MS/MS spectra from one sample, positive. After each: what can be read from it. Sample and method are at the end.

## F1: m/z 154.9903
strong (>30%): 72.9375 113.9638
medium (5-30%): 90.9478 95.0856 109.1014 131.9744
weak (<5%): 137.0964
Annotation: Likely inorganic or metal-containing ion. Retention 420 s.

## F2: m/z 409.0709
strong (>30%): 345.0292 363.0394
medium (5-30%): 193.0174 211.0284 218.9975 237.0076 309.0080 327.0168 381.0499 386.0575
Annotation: Unknown. Retention 419 s.

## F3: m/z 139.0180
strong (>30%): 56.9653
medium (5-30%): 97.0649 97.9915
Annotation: Probably not a sample metabolite as such: calcium adduct ion, CaC4H7N2O+. This scan alone may not settle the call. Retention 420 s.

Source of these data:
Species: Bacteroides thetaiotaomicron
Mass spectrometer: Q Exactive
Time: 120 h
Setting: anaerobic culture
Extract: methanol-water (1:1)
Medium: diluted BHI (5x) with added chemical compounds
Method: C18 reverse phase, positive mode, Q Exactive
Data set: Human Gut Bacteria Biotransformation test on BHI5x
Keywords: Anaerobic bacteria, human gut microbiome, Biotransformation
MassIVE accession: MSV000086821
